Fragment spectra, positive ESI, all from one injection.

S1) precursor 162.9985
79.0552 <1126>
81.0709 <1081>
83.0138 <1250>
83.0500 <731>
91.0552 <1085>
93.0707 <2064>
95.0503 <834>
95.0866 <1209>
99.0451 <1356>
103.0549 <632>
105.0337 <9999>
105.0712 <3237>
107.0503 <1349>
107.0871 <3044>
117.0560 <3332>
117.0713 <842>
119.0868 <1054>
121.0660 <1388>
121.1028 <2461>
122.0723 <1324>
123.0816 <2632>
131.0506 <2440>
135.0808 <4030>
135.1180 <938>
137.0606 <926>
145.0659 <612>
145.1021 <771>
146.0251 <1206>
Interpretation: Likely inorganic or metal-containing ion. This scan alone may not settle the call. Elutes at 9 s.

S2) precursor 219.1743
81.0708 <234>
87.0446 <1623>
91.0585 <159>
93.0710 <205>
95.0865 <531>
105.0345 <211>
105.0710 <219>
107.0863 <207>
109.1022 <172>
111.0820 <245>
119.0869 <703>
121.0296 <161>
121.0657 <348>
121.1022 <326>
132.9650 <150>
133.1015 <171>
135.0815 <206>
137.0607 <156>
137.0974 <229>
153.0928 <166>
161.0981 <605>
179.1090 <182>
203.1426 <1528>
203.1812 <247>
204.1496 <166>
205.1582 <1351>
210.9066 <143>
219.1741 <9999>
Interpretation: Best ion formula, uncertain: C15H23O+. Elutes at 10 s.
Chance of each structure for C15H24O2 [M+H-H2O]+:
- 3,5-Di-tert-butyl-4-hydroxybenzyl alcohol, CC(C)(C)c1cc(CO)cc(C(C)(C)C)c1O, p=0.48
- 2,6-di-tert-butyl-4-methoxyphenol, COc1cc(C(C)(C)C)c(O)c(C(C)(C)C)c1, p=0.07
- 2,5-Di-tert-butyl-4-methoxyphenol, COc1cc(C(C)(C)C)c(O)cc1C(C)(C)C, p=0.03
- not listed, p=0.42
Peaks:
- 219.1741 = precursor
- 205.1582 = C14H21O+ (loss of CH2)
- 203.1426 = C14H19O+ (loss of CH4)
- 161.0981 = C11H13O+ (loss of C4H10)
- 137.0974 = C9H13O+ (loss of C6H10)
- 135.0815 = C9H11O+ (loss of C6H12)
- 121.1022 = C9H13+ (loss of C6H10O)
- 121.0657 = C8H9O+ (loss of C7H14)
- 119.0869 = C9H11+
- 111.0820 = C7H11O+
- 109.1022 = C8H13+
- 107.0863 = C8H11+
- 105.0710 = C8H9+
- 105.0345 = C7H5O+
- 95.0865 = C7H11+
- 93.0710 = C7H9+
- 81.0708 = C6H9+

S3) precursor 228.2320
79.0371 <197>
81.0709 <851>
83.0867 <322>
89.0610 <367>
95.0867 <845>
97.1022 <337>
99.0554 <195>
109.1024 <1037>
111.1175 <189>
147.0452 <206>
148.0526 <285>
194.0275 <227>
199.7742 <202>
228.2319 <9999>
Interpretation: Best ion formula, uncertain: C14H30NO+. Elutes at 11 s.
Peaks:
- 228.2319 = precursor
- 111.1175 = C8H15+
- 109.1024 = C8H13+
- 97.1022 = C7H13+
- 95.0867 = C7H11+
- 83.0867 = C6H11+
- 81.0709 = C6H9+

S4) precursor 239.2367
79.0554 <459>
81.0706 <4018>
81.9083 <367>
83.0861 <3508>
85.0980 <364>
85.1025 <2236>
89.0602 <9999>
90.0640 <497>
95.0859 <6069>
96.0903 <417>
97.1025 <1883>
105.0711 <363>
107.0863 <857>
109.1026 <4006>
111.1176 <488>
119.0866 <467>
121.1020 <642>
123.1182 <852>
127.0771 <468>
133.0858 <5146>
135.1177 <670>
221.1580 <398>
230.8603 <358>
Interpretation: Best ion formula, uncertain: C16H31O+. This scan alone may not settle the call. Elutes at 11 s.
Chance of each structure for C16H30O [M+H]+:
- Muscone, CC1CCCCCCCCCCCCC(=O)C1, p=0.18
- not listed, p=0.82
Peaks:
- 123.1182 = C9H15+
- 121.1020 = C9H13+
- 111.1176 = C8H15+
- 109.1026 = C8H13+
- 107.0863 = C8H11+
- 97.1025 = C7H13+
- 95.0859 = C7H11+
- 85.1025 = C6H13+
- 83.0861 = C6H11+
- 81.0706 = C6H9+
- 79.0554 = C6H7+

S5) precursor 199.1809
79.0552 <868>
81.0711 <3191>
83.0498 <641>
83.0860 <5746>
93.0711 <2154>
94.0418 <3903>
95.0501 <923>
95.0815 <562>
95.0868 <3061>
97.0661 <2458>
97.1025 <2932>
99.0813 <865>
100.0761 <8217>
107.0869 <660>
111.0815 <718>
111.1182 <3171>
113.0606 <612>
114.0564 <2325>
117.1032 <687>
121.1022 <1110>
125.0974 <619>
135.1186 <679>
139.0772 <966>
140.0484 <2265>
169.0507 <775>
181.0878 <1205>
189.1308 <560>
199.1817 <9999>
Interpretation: Best ion formula, uncertain: C11H23N2O+. The call may need more than this one scan. Elutes at 12 s.
Peaks:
- 199.1817 = precursor
- 135.1186 = C10H15+ (loss of CH8N2O)
- 125.0974 = C8H13O+ (loss of C3H10N2)
- 121.1022 = C9H13+ (loss of C2H10N2O)
- 117.1032 = C5H13N2O+ (loss of C6H10)
- 111.1182 = C8H15+ (loss of C3H8N2O)
- 111.0815 = C7H11O+ (loss of C4H12N2)
- 107.0869 = C8H11+ (loss of C3H12N2O)
- 100.0761 = C5H10NO+ (loss of C6H13N)
- 99.0813 = C6H11O+
- 97.1025 = C7H13+
- 97.0661 = C6H9O+
- 95.0868 = C7H11+
- 95.0501 = C6H7O+
- 93.0711 = C7H9+
- 83.0860 = C6H11+
- 83.0498 = C5H7O+
- 81.0711 = C6H9+
- 79.0552 = C6H7+

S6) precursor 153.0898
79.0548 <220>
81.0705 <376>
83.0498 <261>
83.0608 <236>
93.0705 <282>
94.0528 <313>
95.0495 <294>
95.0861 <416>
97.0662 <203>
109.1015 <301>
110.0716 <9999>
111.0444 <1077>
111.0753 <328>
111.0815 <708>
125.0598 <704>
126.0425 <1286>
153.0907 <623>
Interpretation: Likely formula C9H12O2 ([M+H]+, ion C9H13O2+). Elutes at 16 s.
Chance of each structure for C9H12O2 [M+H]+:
- 3,5-Dimethoxytoluene, COc1cc(C)cc(OC)c1, p=0.18
- Trimethylhydroquinone, Cc1cc(O)c(C)c(C)c1O, p=0.07
- 4-methyl-2-propylcyclopent-4-ene-1,3-dione, CCCC1C(=O)C=C(C)C1=O, p=0.07
- 1-(5-methoxycyclohexa-1,4-dien-1-yl)ethanone, COC1=CCC=C(C(C)=O)C1, p=0.05
- not listed, p=0.63
Peaks:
- 153.0907 = precursor
- 125.0598 = C7H9O2+ (loss of C2H4)
- 111.0815 = C7H11O+ (loss of C2H2O)
- 111.0444 = C6H7O2+ (loss of C3H6)
- 95.0861 = C7H11+ (loss of C2H2O2)

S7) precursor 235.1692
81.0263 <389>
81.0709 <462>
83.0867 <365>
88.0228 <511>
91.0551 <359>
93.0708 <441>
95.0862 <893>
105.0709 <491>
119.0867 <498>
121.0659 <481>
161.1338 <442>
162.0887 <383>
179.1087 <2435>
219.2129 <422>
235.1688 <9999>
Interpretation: Likely 3,5-Ditert-butyl-4-hydroxybenzaldehyde, CC(C)(C)c1cc(C=O)cc(C(C)(C)C)c1O (C15H22O2, [M+H]+). Elutes at 23 s.
Chance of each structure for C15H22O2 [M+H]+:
- 3,5-Ditert-butyl-4-hydroxybenzaldehyde, CC(C)(C)c1cc(C=O)cc(C(C)(C)C)c1O, p=0.81
- not listed, p=0.19
Peaks:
- 235.1688 = precursor
- 179.1087 = C11H15O2+ (*c1cc(C=O)cc(C(C)(C)C)c1O)
- 161.1338 = C12H17+ (loss of C3H6O2)
- 121.0659 = C8H9O+
- 119.0867 = C9H11+
- 105.0709 = C8H9+
- 95.0862 = C7H11+
- 93.0708 = C7H9+
- 91.0551 = C7H7+ benzyl/tropylium
- 83.0867 = C6H11+
- 81.0709 = C6H9+

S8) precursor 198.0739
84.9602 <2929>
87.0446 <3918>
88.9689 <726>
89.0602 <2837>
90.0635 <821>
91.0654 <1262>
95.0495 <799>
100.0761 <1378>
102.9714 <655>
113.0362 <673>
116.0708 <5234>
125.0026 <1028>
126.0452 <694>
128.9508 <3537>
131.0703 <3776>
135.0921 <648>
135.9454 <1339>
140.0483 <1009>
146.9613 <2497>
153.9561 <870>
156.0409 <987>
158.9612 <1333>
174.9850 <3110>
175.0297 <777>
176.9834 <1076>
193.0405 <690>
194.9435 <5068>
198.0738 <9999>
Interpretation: Fragments with one fitting formula: 116.0708 C5H10NO2+, 89.0602 C4H9O2+, 87.0446 C4H7O2+. Possible markers: 89.0602 (polyethylene glycol unit). Elutes at 31 s.

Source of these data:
Organism: Homo sapiens
Instrument: Q Exactive
Preparation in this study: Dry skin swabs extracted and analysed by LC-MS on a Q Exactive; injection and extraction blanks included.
This injection: clinical group: post rupture; time: 6 days since placement; material: skin swab, left hip (dry swab)
Title: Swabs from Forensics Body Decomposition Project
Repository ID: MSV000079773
